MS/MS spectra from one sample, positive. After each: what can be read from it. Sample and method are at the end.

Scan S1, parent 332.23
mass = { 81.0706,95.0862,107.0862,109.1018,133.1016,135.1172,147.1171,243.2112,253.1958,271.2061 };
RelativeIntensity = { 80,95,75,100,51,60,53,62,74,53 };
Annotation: Composition C21H31O3+; not identified further. What was isolated is the M+1 isotope of that ion. Retention time: 326 s.

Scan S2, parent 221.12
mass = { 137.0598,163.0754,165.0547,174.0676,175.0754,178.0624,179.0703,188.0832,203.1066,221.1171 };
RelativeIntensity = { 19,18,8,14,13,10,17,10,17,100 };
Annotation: Formula: undetermined. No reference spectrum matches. Retention time: 366 s.

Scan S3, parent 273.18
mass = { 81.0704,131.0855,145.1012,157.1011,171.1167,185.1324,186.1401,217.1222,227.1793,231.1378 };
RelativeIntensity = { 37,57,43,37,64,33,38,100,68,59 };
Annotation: By mass alone: 81.0704 C6H9+. Formula: undetermined. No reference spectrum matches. Retention time: 316 s.

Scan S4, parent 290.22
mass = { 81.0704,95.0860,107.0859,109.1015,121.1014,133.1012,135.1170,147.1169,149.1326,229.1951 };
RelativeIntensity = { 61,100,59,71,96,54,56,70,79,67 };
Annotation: Best ion formula, uncertain: C19H29O2+. What was isolated is the M+1 isotope of that ion. Retention time: 361 s.

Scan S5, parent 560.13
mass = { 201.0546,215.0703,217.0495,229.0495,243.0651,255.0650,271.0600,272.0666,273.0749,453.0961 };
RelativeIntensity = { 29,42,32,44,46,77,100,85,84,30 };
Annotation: Best ion formula, uncertain: C30H23O11+. What was isolated is the M+1 isotope of that ion. Retention time: 252 s.

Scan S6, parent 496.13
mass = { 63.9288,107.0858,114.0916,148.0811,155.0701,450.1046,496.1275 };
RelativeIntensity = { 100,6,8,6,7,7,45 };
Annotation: By mass alone: 114.0916 C6H12NO+, 107.0858 C8H11+. Formula: undetermined. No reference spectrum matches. Retention time: 243 s.

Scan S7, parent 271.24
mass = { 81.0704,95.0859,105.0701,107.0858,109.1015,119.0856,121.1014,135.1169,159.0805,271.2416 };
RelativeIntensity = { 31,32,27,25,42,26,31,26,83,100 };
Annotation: By mass alone: 109.1015 C8H13+, 107.0858 C8H11+, 95.0859 C7H11+, 81.0704 C6H9+. Formula: undetermined. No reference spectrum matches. Retention time: 260 s.

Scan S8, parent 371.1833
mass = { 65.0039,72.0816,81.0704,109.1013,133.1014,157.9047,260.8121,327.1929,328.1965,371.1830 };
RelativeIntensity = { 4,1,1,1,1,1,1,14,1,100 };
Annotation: By mass alone: 109.1013 C8H13+, 81.0704 C6H9+, 72.0816 C4H10N+. Formula: undetermined. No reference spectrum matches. Retention time: 238 s.

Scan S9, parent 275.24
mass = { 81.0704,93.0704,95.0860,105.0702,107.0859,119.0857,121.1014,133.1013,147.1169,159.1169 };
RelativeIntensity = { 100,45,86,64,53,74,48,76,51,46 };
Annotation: Formula: undetermined. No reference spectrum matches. Retention time: 355 s.

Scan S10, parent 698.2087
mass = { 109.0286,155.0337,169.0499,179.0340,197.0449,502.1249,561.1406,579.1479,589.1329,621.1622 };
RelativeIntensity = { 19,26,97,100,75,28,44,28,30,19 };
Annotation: By mass alone: 109.0286 C6H5O2+. Formula: undetermined. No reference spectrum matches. Retention time: 344 s.

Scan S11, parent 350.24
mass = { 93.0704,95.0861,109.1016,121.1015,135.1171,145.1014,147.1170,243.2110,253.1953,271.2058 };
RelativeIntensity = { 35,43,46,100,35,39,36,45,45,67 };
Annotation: Tentatively agathicacid 15-methylester, C=C1CCC2C(C)(C(=O)O)CCCC2(C)C1CCC(C)=CC(=O)OC or a related isomer (C21H32O4, [M+H]+). What was isolated is the M+1 isotope of that ion. Retention time: 360 s.

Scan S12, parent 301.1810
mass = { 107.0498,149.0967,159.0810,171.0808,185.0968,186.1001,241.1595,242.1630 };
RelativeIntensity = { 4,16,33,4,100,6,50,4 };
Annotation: By mass alone: 149.0967 C10H13O+. Formula: undetermined. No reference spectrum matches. Retention time: 344 s.

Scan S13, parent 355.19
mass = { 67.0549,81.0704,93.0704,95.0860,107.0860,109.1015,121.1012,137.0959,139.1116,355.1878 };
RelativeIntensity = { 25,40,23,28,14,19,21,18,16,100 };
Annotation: By mass alone: 109.1015 C8H13+, 107.0860 C8H11+, 95.0860 C7H11+, 93.0704 C7H9+, 81.0704 C6H9+, 67.0549 C5H7+. Formula: undetermined. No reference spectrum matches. Retention time: 317 s.

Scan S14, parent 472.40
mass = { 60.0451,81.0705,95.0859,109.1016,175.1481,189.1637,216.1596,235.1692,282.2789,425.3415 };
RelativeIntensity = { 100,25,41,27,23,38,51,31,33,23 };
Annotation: By mass alone: 109.1016 C8H13+, 95.0859 C7H11+, 81.0705 C6H9+, 60.0451 C2H6NO+. Formula: undetermined. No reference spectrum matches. Retention time: 346 s.

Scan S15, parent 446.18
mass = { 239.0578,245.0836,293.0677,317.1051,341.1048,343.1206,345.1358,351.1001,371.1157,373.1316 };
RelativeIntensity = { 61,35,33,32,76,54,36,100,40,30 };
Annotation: Formula: undetermined. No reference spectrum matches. Retention time: 360 s.

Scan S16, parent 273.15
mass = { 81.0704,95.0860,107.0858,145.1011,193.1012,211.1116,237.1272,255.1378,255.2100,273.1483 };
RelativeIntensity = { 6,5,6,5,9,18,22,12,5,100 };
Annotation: By mass alone: 145.1011 C11H13+, 107.0858 C8H11+, 95.0860 C7H11+, 81.0704 C6H9+. Formula: undetermined. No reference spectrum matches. Retention time: 280 s.

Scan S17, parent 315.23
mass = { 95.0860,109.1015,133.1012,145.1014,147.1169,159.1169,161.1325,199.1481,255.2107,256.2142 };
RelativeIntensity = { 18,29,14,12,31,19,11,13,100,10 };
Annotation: By mass alone: 161.1325 C12H17+, 159.1169 C12H15+, 109.1015 C8H13+, 95.0860 C7H11+. Formula: undetermined. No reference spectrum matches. Retention time: 333 s.

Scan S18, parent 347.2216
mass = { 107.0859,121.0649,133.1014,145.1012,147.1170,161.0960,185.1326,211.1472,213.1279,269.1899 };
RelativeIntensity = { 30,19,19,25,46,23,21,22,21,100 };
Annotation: By mass alone: 145.1012 C11H13+, 107.0859 C8H11+. Formula: undetermined. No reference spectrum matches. Retention time: 278 s.

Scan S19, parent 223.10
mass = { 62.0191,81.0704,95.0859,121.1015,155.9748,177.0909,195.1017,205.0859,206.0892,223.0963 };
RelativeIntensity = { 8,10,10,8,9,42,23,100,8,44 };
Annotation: By mass alone: 95.0859 C7H11+, 81.0704 C6H9+. Formula: undetermined. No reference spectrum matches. Retention time: 272 s.

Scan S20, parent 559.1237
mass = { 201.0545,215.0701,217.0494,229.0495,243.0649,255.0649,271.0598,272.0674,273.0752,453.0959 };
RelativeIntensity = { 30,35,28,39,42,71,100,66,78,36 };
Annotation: Formula: undetermined. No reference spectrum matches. Retention time: 252 s.

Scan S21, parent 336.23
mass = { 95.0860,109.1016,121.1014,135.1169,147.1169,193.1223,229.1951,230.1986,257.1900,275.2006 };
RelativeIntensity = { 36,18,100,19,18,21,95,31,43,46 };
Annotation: By mass alone: 109.1016 C8H13+, 95.0860 C7H11+. Formula: undetermined. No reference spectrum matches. Retention time: 362 s.

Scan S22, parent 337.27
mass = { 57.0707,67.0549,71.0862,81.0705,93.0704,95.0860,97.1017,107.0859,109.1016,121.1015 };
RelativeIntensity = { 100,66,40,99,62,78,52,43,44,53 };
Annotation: By mass alone: 109.1016 C8H13+, 107.0859 C8H11+, 97.1017 C7H13+, 95.0860 C7H11+, 93.0704 C7H9+, 81.0705 C6H9+, 71.0862 C5H11+, 67.0549 C5H7+, 57.0707 C4H9+. Formula: undetermined. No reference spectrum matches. Retention time: 237 s.

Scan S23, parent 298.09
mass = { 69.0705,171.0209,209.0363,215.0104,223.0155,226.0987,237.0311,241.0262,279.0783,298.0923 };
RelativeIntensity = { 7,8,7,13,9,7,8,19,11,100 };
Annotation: By mass alone: 69.0705 C5H9+. Formula: undetermined. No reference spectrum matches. Retention time: 372 s.

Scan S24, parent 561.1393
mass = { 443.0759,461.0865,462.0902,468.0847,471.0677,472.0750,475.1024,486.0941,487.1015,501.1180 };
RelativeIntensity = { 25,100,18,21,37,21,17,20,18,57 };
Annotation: Formula: undetermined. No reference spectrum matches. Retention time: 281 s.

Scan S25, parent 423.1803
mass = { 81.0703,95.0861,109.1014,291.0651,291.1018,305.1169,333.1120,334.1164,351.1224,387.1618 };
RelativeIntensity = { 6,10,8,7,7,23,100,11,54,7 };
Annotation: By mass alone: 109.1014 C8H13+, 95.0861 C7H11+, 81.0703 C6H9+. Formula: undetermined. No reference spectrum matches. Retention time: 366 s.

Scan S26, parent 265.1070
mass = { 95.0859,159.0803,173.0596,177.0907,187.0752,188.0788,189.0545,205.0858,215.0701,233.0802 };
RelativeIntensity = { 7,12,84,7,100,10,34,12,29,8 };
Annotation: By mass alone: 95.0859 C7H11+. Formula: undetermined. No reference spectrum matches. Retention time: 266 s.

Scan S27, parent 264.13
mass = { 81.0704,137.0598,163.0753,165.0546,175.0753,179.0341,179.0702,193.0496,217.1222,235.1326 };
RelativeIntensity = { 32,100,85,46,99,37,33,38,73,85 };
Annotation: Likely calcium adduct ion: CaC10H26NO2S+. Retention time: 325 s.

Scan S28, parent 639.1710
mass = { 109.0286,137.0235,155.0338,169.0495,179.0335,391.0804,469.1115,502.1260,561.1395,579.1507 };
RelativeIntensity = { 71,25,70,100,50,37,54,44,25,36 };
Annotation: By mass alone: 109.0286 C6H5O2+. Formula: undetermined. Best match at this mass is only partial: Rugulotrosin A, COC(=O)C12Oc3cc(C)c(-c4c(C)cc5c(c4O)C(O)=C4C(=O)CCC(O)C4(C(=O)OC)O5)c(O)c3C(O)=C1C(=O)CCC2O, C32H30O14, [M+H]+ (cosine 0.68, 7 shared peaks). Retention time: 267 s.

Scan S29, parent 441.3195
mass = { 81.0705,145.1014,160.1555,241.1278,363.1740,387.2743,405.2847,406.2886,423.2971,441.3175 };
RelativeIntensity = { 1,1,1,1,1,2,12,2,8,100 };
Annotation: By mass alone: 160.1555 C6H18N5+, 145.1014 C11H13+, 81.0705 C6H9+. Formula: undetermined. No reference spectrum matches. Retention time: 282 s.

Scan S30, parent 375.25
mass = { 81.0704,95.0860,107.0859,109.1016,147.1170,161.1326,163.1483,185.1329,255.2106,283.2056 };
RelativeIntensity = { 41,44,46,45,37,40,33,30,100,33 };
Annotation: By mass alone: 163.1483 C12H19+, 161.1326 C12H17+, 109.1016 C8H13+, 107.0859 C8H11+, 95.0860 C7H11+, 81.0704 C6H9+. Formula: undetermined. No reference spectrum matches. Retention time: 364 s.

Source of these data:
Sample origin: Euphorbiaceae
Acquired on: Q-Exactive Plus
Preparation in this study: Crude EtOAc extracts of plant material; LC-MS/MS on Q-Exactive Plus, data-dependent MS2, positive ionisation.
Sample metadata: setting: New Caledonia; method: Q-Exactive Plus, ddMS2, positive mode; material: plant crude extract; extract: ethyl acetate
Dataset: New Caledonian Euphorbiaceae part2
